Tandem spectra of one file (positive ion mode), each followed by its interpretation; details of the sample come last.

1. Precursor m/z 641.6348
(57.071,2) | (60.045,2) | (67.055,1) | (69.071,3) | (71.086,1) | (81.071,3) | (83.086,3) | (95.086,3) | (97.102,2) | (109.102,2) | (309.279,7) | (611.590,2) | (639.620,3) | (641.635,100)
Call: Fragments with one fitting formula: 109.102 C8H13+, 97.102 C7H13+, 95.086 C7H11+, 83.086 C6H11+, 81.071 C6H9+, 71.086 C5H11+, 69.071 C5H9+, 67.055 C5H7+, 57.071 C4H9+. No formula scored well. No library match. tR 18.9 min.

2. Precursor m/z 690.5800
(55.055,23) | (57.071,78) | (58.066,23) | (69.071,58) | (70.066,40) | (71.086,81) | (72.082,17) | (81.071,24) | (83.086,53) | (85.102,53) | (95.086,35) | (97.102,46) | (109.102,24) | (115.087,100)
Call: Fragments with one fitting formula: 115.087 C5H11N2O+, 109.102 C8H13+, 97.102 C7H13+, 95.086 C7H11+, 85.102 C6H13+, 83.086 C6H11+, 81.071 C6H9+, 72.082 C4H10N+, 71.086 C5H11+, 70.066 C4H8N+, 69.071 C5H9+, 57.071 C4H9+, 55.055 C4H7+. Commonly read as 70.066 (proline immonium), though other structures fit. No formula scored well. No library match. tR 18.9 min.

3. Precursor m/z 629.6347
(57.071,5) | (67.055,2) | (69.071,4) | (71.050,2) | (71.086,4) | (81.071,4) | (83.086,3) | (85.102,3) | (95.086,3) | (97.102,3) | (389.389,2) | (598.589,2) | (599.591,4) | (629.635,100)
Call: Fragments with one fitting formula: 97.102 C7H13+, 95.086 C7H11+, 85.102 C6H13+, 83.086 C6H11+, 81.071 C6H9+, 71.086 C5H11+, 71.050 C4H7O+, 69.071 C5H9+, 67.055 C5H7+, 57.071 C4H9+. Ranked ion formulas (unconfirmed): C42H81N2O+ 0.31. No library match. tR 18.9 min.

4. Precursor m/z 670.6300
(57.071,7) = C4H9+ | (60.045,31) = C2H6NO+ | (69.071,7) = C5H9+ | (81.071,9) = C6H9+ | (83.086,8) = C6H11+ | (95.086,9) = C7H11+ | (278.285,15) = C19H36N+ | (282.279,8) = C18H36NO+ | (296.295,23) = C19H38NO+ | (297.299,7) | (314.307,6) = C19H40NO2+ | (639.619,100) | (640.623,52) | (668.657,9)
Call: Likely the lipid Cer 41:0;O4 (C41H83NO5, [M+H]+). tR 19.1 min.

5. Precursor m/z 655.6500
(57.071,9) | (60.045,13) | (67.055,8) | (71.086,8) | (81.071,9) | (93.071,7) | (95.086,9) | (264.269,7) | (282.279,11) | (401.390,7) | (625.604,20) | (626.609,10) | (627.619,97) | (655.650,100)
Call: Fragments with one fitting formula: 95.086 C7H11+, 93.071 C7H9+, 81.071 C6H9+, 71.086 C5H11+, 67.055 C5H7+. Ranked ion formulas (unconfirmed): C44H83N2O+ 0.46. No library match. tR 19.1 min.

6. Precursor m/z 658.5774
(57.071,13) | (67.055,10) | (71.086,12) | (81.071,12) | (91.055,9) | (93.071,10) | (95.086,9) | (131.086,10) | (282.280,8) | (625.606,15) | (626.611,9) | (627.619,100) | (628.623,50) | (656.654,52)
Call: Fragments with one fitting formula: 131.086 C10H11+, 95.086 C7H11+, 93.071 C7H9+, 91.055 C7H7+, 81.071 C6H9+, 71.086 C5H11+, 67.055 C5H7+. No formula scored well. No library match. tR 19.2 min.

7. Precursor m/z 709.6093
(57.071,31) = C4H9+ | (69.071,9) = C5H9+ | (70.066,60) = C4H8N+ | (71.086,35) = C5H11+ | (81.071,14) = C6H9+ | (83.086,10) = C6H11+ | (85.102,21) = C6H13+ | (95.086,15) = C7H11+ | (97.102,8) = C7H13+ | (109.102,9) = C8H13+ | (115.087,100) = C5H11N2O+ | (116.071,20) = C5H10NO2+ | (536.541,40) = C35H70NO2+ | (537.545,18)
Call: Best ion formula, uncertain: C42H81N2O6+. tR 19.2 min.

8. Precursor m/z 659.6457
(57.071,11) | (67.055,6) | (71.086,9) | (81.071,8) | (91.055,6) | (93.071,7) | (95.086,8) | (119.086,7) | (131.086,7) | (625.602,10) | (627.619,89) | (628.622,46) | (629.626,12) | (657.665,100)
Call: Fragments with one fitting formula: 131.086 C10H11+, 119.086 C9H11+, 95.086 C7H11+, 93.071 C7H9+, 91.055 C7H7+, 81.071 C6H9+, 71.086 C5H11+, 67.055 C5H7+, 57.071 C4H9+. No formula scored well. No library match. tR 19.3 min.

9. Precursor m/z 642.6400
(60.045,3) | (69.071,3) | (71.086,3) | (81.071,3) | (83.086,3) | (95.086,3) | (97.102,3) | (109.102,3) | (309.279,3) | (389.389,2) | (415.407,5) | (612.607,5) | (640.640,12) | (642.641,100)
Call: Fragments with one fitting formula: 109.102 C8H13+, 97.102 C7H13+, 95.086 C7H11+, 83.086 C6H11+, 81.071 C6H9+, 71.086 C5H11+, 69.071 C5H9+, 60.045 C2H6NO+. No formula scored well. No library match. tR 19.3 min.

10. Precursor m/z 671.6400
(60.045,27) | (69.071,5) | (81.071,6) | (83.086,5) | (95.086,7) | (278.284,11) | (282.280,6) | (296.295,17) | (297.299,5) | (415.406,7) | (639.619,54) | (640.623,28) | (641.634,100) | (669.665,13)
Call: Likely the lipid Cer 41:0;O4 (C41H83NO5, [M+H]+). What was isolated is the M+1 isotope of that ion. tR 19.3 min.

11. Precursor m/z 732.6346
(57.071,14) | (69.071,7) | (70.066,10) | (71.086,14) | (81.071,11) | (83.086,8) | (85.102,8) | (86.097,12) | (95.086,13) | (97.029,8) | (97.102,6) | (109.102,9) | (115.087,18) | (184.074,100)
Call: Fragments with one fitting formula: 115.087 C5H11N2O+, 109.102 C8H13+, 97.102 C7H13+, 97.029 C5H5O2+, 95.086 C7H11+, 86.097 C5H12N+, 85.102 C6H13+, 83.086 C6H11+, 81.071 C6H9+, 71.086 C5H11+, 70.066 C4H8N+, 69.071 C5H9+. No formula scored well. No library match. tR 19.4 min.

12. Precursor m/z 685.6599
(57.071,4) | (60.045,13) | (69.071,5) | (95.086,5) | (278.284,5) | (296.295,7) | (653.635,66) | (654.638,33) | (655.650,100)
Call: Losses from the precursor: CH4O to 653.635. Fragments with one fitting formula: 95.086 C7H11+, 60.045 C2H6NO+. No formula scored well. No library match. tR 19.4 min.

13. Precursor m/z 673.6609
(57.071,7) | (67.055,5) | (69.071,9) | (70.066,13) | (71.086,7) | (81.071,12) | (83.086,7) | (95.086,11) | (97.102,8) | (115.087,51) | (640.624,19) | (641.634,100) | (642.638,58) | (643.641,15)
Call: Fragments with one fitting formula: 115.087 C5H11N2O+, 97.102 C7H13+, 95.086 C7H11+, 83.086 C6H11+, 81.071 C6H9+, 71.086 C5H11+, 70.066 C4H8N+, 69.071 C5H9+, 67.055 C5H7+, 57.071 C4H9+. No formula scored well. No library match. tR 19.4 min.

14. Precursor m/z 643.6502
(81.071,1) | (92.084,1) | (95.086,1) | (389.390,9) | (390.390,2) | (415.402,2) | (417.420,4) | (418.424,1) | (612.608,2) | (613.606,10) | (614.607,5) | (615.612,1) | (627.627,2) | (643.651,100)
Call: Fragments with one fitting formula: 95.086 C7H11+, 81.071 C6H9+. No formula scored well. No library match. tR 19.5 min.

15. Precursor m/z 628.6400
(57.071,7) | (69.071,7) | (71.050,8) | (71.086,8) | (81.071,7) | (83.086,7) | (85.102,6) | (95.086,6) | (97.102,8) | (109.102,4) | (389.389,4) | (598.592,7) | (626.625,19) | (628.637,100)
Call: Ranked ion formulas (unconfirmed): C43H82NO+ 0.78. Under C43H82NO+: peaks explained: 598.592 C41H76NO+, 109.102 C8H13+, 97.102 C7H13+, 95.086 C7H11+, 85.102 C6H13+, 83.086 C6H11+, 81.071 C6H9+, 71.086 C5H11+, 71.050 C4H7O+, 69.071 C5H9+, 57.071 C4H9+. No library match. tR 19.5 min.

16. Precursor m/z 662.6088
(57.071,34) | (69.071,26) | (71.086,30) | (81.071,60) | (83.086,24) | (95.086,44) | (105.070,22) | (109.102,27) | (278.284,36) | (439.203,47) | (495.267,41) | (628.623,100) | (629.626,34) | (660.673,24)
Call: Losses from the precursor: H2S to 628.623. Fragments with one fitting formula: 109.102 C8H13+, 105.070 C8H9+, 95.086 C7H11+, 83.086 C6H11+, 81.071 C6H9+, 71.086 C5H11+, 69.071 C5H9+, 57.071 C4H9+. No formula scored well. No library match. tR 19.5 min.

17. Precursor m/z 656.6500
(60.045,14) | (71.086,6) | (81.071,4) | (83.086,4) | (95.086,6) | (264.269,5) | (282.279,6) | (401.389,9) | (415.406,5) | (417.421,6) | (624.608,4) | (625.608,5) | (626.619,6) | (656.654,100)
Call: Fragments with one fitting formula: 95.086 C7H11+, 83.086 C6H11+, 81.071 C6H9+, 71.086 C5H11+, 60.045 C2H6NO+. No formula scored well. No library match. tR 19.5 min.

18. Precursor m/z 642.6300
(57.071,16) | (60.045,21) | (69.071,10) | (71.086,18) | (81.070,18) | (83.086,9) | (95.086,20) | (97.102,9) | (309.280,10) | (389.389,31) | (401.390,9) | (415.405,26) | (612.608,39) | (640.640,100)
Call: Fragments with one fitting formula: 97.102 C7H13+, 95.086 C7H11+, 83.086 C6H11+, 81.070 C6H9+, 71.086 C5H11+, 69.071 C5H9+, 60.045 C2H6NO+. No formula scored well. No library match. tR 19.5 min.

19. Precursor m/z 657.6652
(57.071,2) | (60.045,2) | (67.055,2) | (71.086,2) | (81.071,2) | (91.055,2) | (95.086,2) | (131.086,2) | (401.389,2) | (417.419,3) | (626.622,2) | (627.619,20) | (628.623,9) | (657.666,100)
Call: Fragments with one fitting formula: 131.086 C10H11+, 95.086 C7H11+, 91.055 C7H7+, 81.071 C6H9+, 71.086 C5H11+, 67.055 C5H7+, 60.045 C2H6NO+. No formula scored well. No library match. tR 19.6 min.

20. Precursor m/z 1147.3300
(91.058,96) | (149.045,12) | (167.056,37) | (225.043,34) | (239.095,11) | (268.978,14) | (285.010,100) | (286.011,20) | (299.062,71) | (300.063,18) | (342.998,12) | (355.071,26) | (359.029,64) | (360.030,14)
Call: Likely siloxane background ion. tR 19.7 min.

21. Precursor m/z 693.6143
(57.071,35) = C4H9+ | (69.071,15) = C5H9+ | (70.066,53) = C4H8N+ | (71.086,40) = C5H11+ | (81.071,16) = C6H9+ | (83.086,14) = C6H11+ | (85.102,30) = C6H13+ | (95.086,18) = C7H11+ | (97.102,10) = C7H13+ | (107.086,10) = C8H11+ | (109.102,12) = C8H13+ | (115.087,100) = C5H11N2O+ | (116.071,18) = C5H10NO2+ | (522.526,16) = C34H68NO2+
Call: Ion C42H81N2O5+, likely [M+H]+ of C42H80N2O5; structure open. tR 19.7 min.
Ranked candidates for C42H80N2O5 [M+H]+: 0.08 CCCCCCCCCC=CCCCCCCCC(=O)OC(CCCCCCCCC)CCCCCCCC(=O)NC(CCCN)C(=O)O; 0.04 CCCCCCCCCCC=CCCCCCC(CCCCCCCC(=O)NC(CCCN)C(=O)O)OC(=O)CCCCCCCCCC; 0.88 not listed

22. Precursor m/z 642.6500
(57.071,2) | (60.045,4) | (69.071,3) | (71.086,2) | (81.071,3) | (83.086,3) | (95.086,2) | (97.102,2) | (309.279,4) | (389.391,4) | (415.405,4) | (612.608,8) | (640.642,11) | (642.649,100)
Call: Fragments with one fitting formula: 97.102 C7H13+, 95.086 C7H11+, 83.086 C6H11+, 81.071 C6H9+, 71.086 C5H11+, 69.071 C5H9+, 60.045 C2H6NO+, 57.071 C4H9+. No formula scored well. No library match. tR 19.8 min.

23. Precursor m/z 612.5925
(55.055,14) = C4H7+ | (57.071,57) = C4H9+ | (69.071,56) = C5H9+ | (71.050,34) = C4H7O+ | (71.086,42) = C5H11+ | (81.070,47) = C6H9+ | (83.086,50) = C6H11+ | (85.102,50) = C6H13+ | (95.086,52) = C7H11+ | (97.102,64) = C7H13+ | (109.101,19) = C8H13+ | (327.289,35) = C20H39O3+ | (389.389,100) | (599.596,14)
Call: Ion C38H78NO4+, likely [M+NH4]+ of C38H74O4; structure open. tR 19.8 min.
Ranked candidates for C38H74O4 [M+NH4]+: 0.49 Glycol distearate, CCCCCCCCCCCCCCCCCC(=O)OCCOC(=O)CCCCCCCCCCCCCCCCC; 0.03 1-O-hexadecyl-2-O-methyl-3-(9Z)-octadecenoyl-glycerol, CCCCCCCCC=CCCCCCCCC(=O)OCC(COCCCCCCCCCCCCCCCC)OC; 0.03 2-(16-methylheptadecanoyloxy)ethyl 16-methylheptadecanoate, CC(C)CCCCCCCCCCCCCCC(=O)OCCOC(=O)CCCCCCCCCCCCCCC(C)C; 0.45 not listed

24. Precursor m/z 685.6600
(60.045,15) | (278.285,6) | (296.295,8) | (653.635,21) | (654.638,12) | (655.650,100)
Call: Losses from the precursor: CH2O to 655.650, CH4O to 653.635. Ranked ion formulas (unconfirmed): C45H85N2O2+ 0.51. Under C45H85N2O2+: fragment formulas: 655.650 C44H83N2O+, 653.635 C44H81N2O+, 296.295 C19H38NO+, 278.285 C19H36N+, 60.045 C2H6NO+. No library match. tR 19.8 min.

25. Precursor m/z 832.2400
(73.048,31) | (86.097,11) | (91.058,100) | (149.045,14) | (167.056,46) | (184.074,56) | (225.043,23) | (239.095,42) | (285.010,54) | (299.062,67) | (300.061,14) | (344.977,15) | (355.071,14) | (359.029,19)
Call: Likely siloxane background ion. tR 19.8 min.

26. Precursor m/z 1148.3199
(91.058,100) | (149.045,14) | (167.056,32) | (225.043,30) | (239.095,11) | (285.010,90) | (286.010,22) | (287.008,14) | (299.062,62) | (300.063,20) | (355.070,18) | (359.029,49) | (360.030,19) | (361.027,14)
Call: Likely siloxane background ion. tR 19.9 min.

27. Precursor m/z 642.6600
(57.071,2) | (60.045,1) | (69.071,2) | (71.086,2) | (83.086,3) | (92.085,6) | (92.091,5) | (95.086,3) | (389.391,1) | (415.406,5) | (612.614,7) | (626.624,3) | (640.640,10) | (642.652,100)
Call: Fragments with one fitting formula: 95.086 C7H11+, 83.086 C6H11+, 71.086 C5H11+, 69.071 C5H9+, 60.045 C2H6NO+, 57.071 C4H9+. No formula scored well. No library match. tR 19.9 min.

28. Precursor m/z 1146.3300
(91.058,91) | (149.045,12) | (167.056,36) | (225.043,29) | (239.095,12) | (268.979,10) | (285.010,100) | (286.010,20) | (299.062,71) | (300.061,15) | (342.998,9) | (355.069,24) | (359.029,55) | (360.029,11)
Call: Likely siloxane background ion. tR 19.9 min.

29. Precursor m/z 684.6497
(57.071,15) = C4H9+ | (60.045,100) = C2H6NO+ | (69.071,18) = C5H9+ | (71.086,16) = C5H11+ | (81.071,15) = C6H9+ | (83.086,16) = C6H11+ | (95.086,19) = C7H11+ | (264.269,22) = C18H34N+ | (278.284,34) = C19H36N+ | (282.280,24) = C18H36NO+ | (296.295,64) = C19H38NO+ | (314.306,17) = C19H40NO2+ | (653.635,82) | (654.639,42) = C41H84NO4+ (CH2O lost)
Call: A weak lead: Cer 42:0;O4, C42H85NO5, [M+H]+. tR 19.9 min.

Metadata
Organism: Theonella swinhoei
Mass spectrometer: Q Exactive
Preparation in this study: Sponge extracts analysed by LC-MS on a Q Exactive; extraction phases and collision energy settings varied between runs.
This injection: extract: 3-phase extraction
Project: Theonella swinhoei (white chemotype)
